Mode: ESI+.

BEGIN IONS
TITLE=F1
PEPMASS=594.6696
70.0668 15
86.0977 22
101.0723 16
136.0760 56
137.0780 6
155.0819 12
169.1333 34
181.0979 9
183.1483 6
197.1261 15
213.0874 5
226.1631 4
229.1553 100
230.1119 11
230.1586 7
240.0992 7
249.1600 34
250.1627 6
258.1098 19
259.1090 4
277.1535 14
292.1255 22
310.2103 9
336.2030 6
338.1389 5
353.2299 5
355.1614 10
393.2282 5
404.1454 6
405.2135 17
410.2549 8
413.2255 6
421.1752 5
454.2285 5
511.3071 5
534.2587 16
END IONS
Low-mass fragments fit 155.0819 C7H11N2O2+, 136.0760 C8H10NO+. Retention time: 4.7 min.

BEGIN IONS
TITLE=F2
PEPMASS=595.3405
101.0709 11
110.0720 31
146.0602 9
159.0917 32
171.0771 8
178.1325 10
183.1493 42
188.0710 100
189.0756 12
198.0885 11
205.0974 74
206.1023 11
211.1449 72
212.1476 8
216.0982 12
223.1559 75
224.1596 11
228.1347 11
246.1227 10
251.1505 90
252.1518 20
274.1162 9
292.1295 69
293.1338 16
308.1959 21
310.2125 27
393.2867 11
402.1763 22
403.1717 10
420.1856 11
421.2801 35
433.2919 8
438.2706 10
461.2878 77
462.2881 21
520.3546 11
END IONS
Low-mass fragments fit 171.0771 C7H11N2O3+, 110.0720 C5H8N3+, 101.0709 C4H9N2O+. Retention time: 4.6 min.

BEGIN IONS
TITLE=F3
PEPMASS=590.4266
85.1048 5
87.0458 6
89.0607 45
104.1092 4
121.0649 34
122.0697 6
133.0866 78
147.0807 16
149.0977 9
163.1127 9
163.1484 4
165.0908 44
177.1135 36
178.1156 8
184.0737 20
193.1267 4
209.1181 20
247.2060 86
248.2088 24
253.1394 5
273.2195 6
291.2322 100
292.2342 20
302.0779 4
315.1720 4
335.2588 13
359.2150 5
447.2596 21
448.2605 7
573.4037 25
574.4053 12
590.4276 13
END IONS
Tentatively CCCCCCCCCc1ccc(OCCOCCOCCOCCOCCOCCOCCOCCO)cc1 or a related isomer (C31H56O9, [M+NH4]+). Confidence 0.52. Retention time: 7.7 min.
Peak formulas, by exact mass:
  m/z 590.4276 C31H60NO9+ precursor
  m/z 573.4037 C31H57O9+ (loss of NH3)
  m/z 447.2596 C22H39O9+
  m/z 291.2322 C19H31O2+
  m/z 247.2060 C17H27O+
  m/z 209.1181 C12H17O3+
  m/z 184.0737 C9H12O4+•
  m/z 163.1484 C12H19+
  m/z 163.1127 C11H15O+
  m/z 149.0977 C10H13O+
  m/z 147.0807 C10H11O+
  m/z 121.0649 C8H9O+
Possible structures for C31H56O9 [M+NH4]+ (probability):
  0.19 CCCCCCC(C)(C)c1ccc(OCCOCCOCCOCCOCCOCCOCCOCCO)cc1
  0.19 CCCCCCCCCc1ccc(OCCOCCOCCOCCOCCOCCOCCOCCO)cc1
  0.62 other

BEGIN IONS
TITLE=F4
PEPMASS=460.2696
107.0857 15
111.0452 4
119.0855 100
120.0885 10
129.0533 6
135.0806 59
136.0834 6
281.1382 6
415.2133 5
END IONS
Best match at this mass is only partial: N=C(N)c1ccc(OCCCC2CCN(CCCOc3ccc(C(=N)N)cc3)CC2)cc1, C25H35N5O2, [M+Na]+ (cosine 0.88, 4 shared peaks). Low-mass fragments fit 119.0855 C9H11+, 107.0857 C8H11+. Retention time: 6.3 min.

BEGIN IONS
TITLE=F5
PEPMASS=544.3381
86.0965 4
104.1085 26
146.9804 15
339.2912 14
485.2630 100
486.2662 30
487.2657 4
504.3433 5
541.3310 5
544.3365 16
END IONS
Ion formula C26H52NNaO7P+; adduct and structure open. This scan alone may not settle the call. Retention time: 7.2 min.

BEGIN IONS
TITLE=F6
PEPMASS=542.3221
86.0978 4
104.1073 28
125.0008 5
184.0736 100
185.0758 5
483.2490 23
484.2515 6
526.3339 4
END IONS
Tentative composition C26H50NNaO7P+. Confidence 0.87. Retention time: 6.8 min.
Peak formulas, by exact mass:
  m/z 483.2490 C23H41NaO7P+ (loss of C3H9N)
  m/z 104.1073 C5H14NO+
  m/z 86.0978 C5H12N+

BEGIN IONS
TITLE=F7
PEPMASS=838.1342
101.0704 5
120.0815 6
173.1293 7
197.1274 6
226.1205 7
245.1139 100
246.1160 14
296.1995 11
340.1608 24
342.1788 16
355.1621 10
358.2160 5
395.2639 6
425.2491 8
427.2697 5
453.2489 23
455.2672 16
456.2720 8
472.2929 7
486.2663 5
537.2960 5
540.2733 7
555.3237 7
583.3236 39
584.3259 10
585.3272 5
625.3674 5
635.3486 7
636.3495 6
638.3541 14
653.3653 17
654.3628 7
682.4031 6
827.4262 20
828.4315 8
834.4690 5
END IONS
Low-mass fragments fit 173.1293 C8H17N2O2+, 120.0815 C8H10N+. Retention time: 5.0 min.

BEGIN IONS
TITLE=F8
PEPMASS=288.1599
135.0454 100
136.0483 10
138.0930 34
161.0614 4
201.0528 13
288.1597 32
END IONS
Tentative composition C17H22NO3+. This scan alone may not settle the call. Confidence 0.78. Retention time: 6.0 min.
Peak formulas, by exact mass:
  m/z 288.1597 C17H22NO3+ precursor
  m/z 161.0614 C10H9O2+
  m/z 135.0454 C8H7O2+

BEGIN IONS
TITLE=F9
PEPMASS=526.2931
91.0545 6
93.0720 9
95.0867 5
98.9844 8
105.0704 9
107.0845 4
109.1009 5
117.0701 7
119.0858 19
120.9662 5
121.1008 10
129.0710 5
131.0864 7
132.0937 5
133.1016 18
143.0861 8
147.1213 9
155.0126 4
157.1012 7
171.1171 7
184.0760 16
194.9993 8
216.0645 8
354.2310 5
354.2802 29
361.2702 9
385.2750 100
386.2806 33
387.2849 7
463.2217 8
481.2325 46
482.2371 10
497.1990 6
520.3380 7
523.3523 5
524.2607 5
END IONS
Tentative composition C27H45NO7P+. Confidence 0.84. Retention time: 6.8 min.
Peak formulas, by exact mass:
  m/z 385.2750 C25H37O3+
  m/z 354.2802 C24H36NO+
  m/z 216.0645 C5H15NO6P+
  m/z 184.0760 C12H10NO+
  m/z 171.1171 C13H15+
  m/z 157.1012 C12H13+
  m/z 143.0861 C11H11+
  m/z 133.1016 C10H13+
  m/z 131.0864 C10H11+
  m/z 129.0710 C10H9+
  m/z 121.1008 C9H13+
  m/z 119.0858 C9H11+
  m/z 117.0701 C9H9+
  m/z 109.1009 C8H13+
  m/z 105.0704 C8H9+
  m/z 98.9844 H4O4P+
  m/z 95.0867 C7H11+
  m/z 91.0545 C7H7+

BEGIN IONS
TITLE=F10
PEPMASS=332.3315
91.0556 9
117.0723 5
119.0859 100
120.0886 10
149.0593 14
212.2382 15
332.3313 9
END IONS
Likely dodecyl-[(4-ethylphenyl)methyl]-dimethylazanium, CCCCCCCCCCCC[N+](C)(C)Cc1ccc(CC)cc1 or a close isomer (C23H42N, [M]+). Likely class: Benzene and substituted derivatives. Confidence 0.75. Retention time: 7.4 min.
Peak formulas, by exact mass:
  m/z 332.3313 C23H42N+ precursor
  m/z 212.2382 C14H30N+
  m/z 119.0859 C9H11+
  m/z 91.0556 C7H7+
Possible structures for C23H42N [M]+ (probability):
  0.75 dodecyl-[(4-ethylphenyl)methyl]-dimethylazanium, CCCCCCCCCCCC[N+](C)(C)Cc1ccc(CC)cc1
  0.25 other

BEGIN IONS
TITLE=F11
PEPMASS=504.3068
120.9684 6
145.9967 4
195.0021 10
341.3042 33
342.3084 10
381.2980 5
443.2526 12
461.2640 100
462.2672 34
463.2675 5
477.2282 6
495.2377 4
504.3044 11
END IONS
Ion formula C23H48NNaO7P+; adduct and structure open. This scan alone may not settle the call. Retention time: 7.6 min.

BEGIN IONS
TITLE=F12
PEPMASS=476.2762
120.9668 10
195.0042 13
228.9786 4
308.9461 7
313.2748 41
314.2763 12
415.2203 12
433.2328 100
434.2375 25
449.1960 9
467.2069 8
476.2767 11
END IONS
A weak lead: LPE 16:0, C21H44NO7P, [M+Na]+. Retention time: 7.0 min.

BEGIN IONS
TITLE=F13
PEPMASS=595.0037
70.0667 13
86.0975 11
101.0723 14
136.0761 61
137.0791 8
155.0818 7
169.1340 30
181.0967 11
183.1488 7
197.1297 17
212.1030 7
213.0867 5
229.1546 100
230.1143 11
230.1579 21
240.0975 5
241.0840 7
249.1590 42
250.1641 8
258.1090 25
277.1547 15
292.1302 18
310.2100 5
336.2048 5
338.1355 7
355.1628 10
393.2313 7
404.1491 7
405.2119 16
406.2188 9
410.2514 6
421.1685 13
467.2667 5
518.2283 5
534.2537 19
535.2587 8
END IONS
Low-mass fragments fit 136.0761 C8H10NO+, 86.0975 C5H12N+. Retention time: 4.7 min.

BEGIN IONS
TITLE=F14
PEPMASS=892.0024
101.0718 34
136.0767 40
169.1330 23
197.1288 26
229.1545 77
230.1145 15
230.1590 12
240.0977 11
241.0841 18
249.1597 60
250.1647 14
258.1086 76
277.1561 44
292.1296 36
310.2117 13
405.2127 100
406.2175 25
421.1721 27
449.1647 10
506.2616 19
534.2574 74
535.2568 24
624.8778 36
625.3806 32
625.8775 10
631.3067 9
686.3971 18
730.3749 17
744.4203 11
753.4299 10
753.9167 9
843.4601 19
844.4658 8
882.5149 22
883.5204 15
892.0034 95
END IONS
Low-mass fragments fit 136.0767 C8H10NO+, 101.0718 C4H9N2O+. Retention time: 4.7 min.

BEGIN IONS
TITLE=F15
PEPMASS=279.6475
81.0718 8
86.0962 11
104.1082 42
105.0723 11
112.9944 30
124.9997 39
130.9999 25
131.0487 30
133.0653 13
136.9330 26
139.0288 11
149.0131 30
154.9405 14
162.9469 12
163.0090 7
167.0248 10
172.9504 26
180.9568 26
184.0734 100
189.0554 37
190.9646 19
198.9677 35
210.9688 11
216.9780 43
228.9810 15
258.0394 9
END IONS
Reads as inorganic or metal-containing ion. This scan alone may not settle the call. Confidence 0.75. Retention time: 6.8 min.

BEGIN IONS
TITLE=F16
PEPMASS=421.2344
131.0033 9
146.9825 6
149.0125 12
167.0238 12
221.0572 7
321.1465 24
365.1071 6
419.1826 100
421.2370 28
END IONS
Ion formula C18H39NaO7P+; adduct and structure open. This scan alone may not settle the call. Retention time: 7.3 min.

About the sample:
Source given for the study: food metagenome
MS platform: maXis
Preparation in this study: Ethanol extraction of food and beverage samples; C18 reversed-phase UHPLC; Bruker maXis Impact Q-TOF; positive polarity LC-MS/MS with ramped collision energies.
Material: food and beverage
Extract: ethanol
Method: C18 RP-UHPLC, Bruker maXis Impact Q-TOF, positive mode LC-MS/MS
Data set: Global Foodomics dataset 3500
Tags: food
